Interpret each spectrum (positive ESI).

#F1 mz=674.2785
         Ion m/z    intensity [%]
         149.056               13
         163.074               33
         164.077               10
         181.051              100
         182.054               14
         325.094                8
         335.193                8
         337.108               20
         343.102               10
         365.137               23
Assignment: Tentative composition C34H44NO13+. This ion alone may not settle the call. It comes off at 4.5 min.

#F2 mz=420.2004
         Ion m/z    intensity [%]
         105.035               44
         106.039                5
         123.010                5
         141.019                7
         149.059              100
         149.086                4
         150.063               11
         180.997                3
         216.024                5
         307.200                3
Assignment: Tentative composition C22H30NO7+. A better scan would help confirm this. It comes off at 6.3 min.

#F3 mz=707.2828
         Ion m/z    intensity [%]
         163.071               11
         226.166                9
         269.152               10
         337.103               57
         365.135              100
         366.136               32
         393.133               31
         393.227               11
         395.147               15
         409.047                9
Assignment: Tentative composition C40H44NaO10+. A better scan would help confirm this. It comes off at 6.3 min.

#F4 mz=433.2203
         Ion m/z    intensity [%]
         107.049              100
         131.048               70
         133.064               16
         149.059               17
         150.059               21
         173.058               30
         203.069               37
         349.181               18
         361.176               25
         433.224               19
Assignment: Assigned ions: 203.069 C12H11O3+, 149.059 C9H9O2+, 133.064 C9H9O+, 131.048 C9H7O+, 107.049 C7H7O+. Ion C24H33O7+, likely [M+H]+ of C24H32O7; structure open. It comes off at 4.4 min.
Chance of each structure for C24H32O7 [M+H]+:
Oc1ccc(CCCCC(CCc2ccc(O)cc2)OC2OCC(O)C(O)C2O)cc1, p=10%
none of these, p=90%

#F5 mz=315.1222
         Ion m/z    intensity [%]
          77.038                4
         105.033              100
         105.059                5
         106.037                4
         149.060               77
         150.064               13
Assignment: Assigned ions: 149.060 C9H9O2+, 105.033 C7H5O+. Likely Diethylene glycol dibenzoate, O=C(OCCOCCOC(=O)c1ccccc1)c1ccccc1 or a close isomer (C18H18O5, [M+H]+). It comes off at 6.1 min.
Chance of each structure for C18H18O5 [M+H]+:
Diethylene glycol dibenzoate, O=C(OCCOCCOC(=O)c1ccccc1)c1ccccc1, p=48%
none of these, p=52%

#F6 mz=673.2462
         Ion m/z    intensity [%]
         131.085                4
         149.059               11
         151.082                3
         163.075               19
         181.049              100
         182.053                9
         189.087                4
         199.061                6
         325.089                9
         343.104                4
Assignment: Ion C34H41O14+, likely [M+H]+ of C34H40O14; structure open. A better scan would help confirm this. It comes off at 4.3 min.

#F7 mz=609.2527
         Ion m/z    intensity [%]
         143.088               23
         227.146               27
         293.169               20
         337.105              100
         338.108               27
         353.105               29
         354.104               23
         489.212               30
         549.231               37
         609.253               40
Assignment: Precursor loses C2H4O2 to 549.231. Composition C28H42NaO13+; not identified further. A better scan would help confirm this. Much of the strong signal is not assigned to this ion. It comes off at 5.5 min.

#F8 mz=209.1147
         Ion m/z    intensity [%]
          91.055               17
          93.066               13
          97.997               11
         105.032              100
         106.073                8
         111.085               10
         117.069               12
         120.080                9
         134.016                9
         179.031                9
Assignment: Tentative composition C10H18NaO3+. A better scan would help confirm this. It comes off at 4.6 min.

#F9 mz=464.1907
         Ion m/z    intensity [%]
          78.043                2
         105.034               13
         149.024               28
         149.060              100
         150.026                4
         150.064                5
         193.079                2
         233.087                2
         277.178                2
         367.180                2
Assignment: Tentative composition C23H30NO9+. A better scan would help confirm this. It comes off at 5.4 min.
Chance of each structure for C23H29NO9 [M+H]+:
O=C(OCCOCCOCCOCCOCCOc1ccc([N+](=O)[O-])cc1)c1ccccc1, p=11%
none of these, p=89%

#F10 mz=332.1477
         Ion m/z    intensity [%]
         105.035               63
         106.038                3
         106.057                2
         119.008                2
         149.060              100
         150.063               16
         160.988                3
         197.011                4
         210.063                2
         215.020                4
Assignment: Best structure, with high confidence: Diethylene glycol dibenzoate, O=C(OCCOCCOC(=O)c1ccccc1)c1ccccc1 (C18H18O5, [M+NH4]+). A better scan would help confirm this. It comes off at 4.9 min.
Chance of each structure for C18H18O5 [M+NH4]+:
Diethylene glycol dibenzoate, O=C(OCCOCCOC(=O)c1ccccc1)c1ccccc1, p=91%
none of these, p=9%

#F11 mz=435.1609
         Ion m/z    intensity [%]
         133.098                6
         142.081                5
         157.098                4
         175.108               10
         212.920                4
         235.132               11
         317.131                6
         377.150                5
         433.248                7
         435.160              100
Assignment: Peaks explained: 235.132 C14H19O3+, 175.108 C10H16NaO+. Tentative composition C20H28NaO9+. It comes off at 5.1 min.

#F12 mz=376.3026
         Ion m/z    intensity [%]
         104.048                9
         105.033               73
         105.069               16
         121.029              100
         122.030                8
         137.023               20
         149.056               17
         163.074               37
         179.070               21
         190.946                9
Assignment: Fragments with one fitting formula: 105.069 C8H9+. No formula scored well. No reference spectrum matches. It comes off at 6.3 min.

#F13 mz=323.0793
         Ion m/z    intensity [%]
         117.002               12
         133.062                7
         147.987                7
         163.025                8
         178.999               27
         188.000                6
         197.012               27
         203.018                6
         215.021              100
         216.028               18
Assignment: No formula scored well. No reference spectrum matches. It comes off at 4.9 min.

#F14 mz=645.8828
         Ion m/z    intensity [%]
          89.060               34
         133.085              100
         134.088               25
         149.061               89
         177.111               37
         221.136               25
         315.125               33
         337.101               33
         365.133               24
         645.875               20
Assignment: Fragments with one fitting formula: 89.060 C4H9O2+. Possible markers: 89.060 (polyethylene glycol unit). No formula scored well. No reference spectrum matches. It comes off at 4.2 min.

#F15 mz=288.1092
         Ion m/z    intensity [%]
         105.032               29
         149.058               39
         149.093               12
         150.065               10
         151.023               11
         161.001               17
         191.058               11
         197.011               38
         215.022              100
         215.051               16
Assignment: No formula scored well. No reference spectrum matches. It comes off at 4.9 min.

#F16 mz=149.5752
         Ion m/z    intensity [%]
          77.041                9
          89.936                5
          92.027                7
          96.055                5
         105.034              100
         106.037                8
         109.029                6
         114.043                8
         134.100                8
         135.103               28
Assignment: No formula scored well. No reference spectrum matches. It comes off at 5.6 min.

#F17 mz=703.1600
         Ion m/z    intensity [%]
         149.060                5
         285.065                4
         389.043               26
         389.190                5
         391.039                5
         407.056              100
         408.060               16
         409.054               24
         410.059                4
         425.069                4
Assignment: Formula candidates: C28H35N2O17S+ 0.10. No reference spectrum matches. It comes off at 6.4 min.

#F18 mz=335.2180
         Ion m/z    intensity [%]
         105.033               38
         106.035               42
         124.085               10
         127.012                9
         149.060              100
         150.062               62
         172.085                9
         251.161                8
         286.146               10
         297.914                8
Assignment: Tentative composition C18H32NaO4+. A better scan would help confirm this. It comes off at 6.2 min.

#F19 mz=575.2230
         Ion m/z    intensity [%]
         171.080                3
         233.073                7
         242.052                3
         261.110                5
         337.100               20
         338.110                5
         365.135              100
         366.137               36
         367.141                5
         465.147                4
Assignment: Ion C31H36NaO9+, likely [M+Na]+ of C31H36O9; structure open. A better scan would help confirm this. It comes off at 4.4 min.

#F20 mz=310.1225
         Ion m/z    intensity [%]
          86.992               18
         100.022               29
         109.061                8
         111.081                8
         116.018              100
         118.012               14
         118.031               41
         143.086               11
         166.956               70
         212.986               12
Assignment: Fragments with one fitting formula: 143.086 C11H11+, 111.081 C7H11O+. No formula scored well. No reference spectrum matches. It comes off at 5.3 min.

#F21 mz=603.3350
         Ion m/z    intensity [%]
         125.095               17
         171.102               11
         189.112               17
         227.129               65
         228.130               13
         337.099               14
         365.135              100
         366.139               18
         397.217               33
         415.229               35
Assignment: Tentative composition C30H51O12+. A better scan would help confirm this. Much of the strong signal is not assigned to this ion. It comes off at 6.1 min.

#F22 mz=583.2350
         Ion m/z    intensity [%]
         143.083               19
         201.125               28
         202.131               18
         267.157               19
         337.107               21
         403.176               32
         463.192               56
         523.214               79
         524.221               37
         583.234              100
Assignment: Precursor loses C2H4O2 to 523.214. Composition C26H40NaO13+; not identified further. A better scan would help confirm this. It comes off at 5.2 min.

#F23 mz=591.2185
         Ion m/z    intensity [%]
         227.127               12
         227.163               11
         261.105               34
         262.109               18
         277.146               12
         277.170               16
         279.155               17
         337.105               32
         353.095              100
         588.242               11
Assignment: Tentative composition C31H36NaO10+. A better scan would help confirm this. Much of the strong signal is not assigned to this ion. It comes off at 5.6 min.

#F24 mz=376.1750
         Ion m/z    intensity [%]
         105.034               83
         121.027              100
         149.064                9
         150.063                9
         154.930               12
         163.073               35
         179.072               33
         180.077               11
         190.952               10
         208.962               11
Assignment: Assigned ions: 121.027 C7H5O2+, 105.034 C7H5O+. Tentative composition C20H26NO6+. It comes off at 6.2 min.

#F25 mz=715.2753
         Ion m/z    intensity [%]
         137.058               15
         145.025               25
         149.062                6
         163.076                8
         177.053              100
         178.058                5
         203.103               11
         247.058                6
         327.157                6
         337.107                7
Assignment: [M+H]+ of C40H42O12; best candidate, uncertain: COc1cc(C=CC(=O)OCC(Cc2ccc(O)c(OC)c2)C(COC(=O)C=Cc2ccc(O)c(OC)c2)Cc2ccc(O)c(OC)c2)ccc1O. A better scan would help confirm this. It comes off at 6.1 min.
Chance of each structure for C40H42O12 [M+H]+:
COc1cc(C=CC(=O)OCC(Cc2ccc(O)c(OC)c2)C(COC(=O)C=Cc2ccc(O)c(OC)c2)Cc2ccc(O)c(OC)c2)ccc1O, p=60%
COc1ccc(C=CC(=O)OCC(Cc2ccc(O)c(OC)c2)C(COC(=O)C=Cc2ccc(O)c(OC)c2)Cc2ccc(O)c(OC)c2)cc1O, p=4%
none of these, p=36%

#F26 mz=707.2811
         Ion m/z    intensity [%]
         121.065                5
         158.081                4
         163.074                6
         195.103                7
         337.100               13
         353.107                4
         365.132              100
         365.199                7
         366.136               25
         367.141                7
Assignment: Tentative composition C40H44NaO10+. This ion alone may not settle the call. It comes off at 4.4 min.

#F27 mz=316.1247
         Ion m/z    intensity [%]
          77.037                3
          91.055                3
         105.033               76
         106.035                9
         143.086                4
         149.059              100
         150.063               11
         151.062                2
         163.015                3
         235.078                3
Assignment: [M+H]+ of C18H18O5; best candidate, uncertain: Diethylene glycol dibenzoate, O=C(OCCOCCOC(=O)c1ccccc1)c1ccccc1. The selected precursor is its M+1 isotope peak. It comes off at 5.3 min.

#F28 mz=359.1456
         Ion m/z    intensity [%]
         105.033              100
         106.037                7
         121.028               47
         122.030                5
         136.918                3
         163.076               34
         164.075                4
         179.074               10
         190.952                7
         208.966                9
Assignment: Ion C20H23O6+, likely [M+H]+ of C20H22O6; structure open. A better scan would help confirm this. It comes off at 6.2 min.

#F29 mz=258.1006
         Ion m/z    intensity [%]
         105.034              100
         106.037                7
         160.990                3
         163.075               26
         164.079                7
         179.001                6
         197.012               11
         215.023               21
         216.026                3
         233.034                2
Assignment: Probably not a sample metabolite as such: calcium adduct ion, CaC10H20NO4+. It comes off at 4.8 min.

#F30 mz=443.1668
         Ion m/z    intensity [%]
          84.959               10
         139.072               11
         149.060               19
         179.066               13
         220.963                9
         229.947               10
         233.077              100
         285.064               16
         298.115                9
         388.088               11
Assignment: Tentative composition C22H28NaO8+. A better scan would help confirm this. It comes off at 4.5 min.

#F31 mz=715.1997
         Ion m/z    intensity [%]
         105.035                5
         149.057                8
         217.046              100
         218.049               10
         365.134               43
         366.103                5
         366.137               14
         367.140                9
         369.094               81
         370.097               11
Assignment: Tentative composition C36H36NaO14+. A better scan would help confirm this. It comes off at 6.0 min.

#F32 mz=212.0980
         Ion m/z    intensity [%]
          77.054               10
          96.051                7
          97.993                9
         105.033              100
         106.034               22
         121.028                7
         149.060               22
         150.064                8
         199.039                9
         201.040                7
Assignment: [M+H]+ of C11H14O4; best candidate, uncertain: 2-(2-Hydroxyethoxy)ethyl benzoate, O=C(OCCOCCO)c1ccccc1. The selected precursor is its M+1 isotope peak. It comes off at 4.5 min.

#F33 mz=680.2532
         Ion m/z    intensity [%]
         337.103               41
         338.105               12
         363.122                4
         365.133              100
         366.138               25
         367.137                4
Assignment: Formula candidates: C30H43NNaO15+ 0.12. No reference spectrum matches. It comes off at 6.4 min.

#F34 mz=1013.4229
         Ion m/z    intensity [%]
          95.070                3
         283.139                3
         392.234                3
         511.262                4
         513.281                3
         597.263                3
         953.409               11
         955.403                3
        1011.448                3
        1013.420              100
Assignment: Tentative composition C46H70NaO23+. A better scan would help confirm this. It comes off at 6.2 min.

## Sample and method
Source: Homo sapiens
Mass spectrometer: maXis
Study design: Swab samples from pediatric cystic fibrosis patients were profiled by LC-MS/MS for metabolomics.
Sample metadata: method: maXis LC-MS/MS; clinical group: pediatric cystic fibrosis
Study: Pediatric CF samples
MassIVE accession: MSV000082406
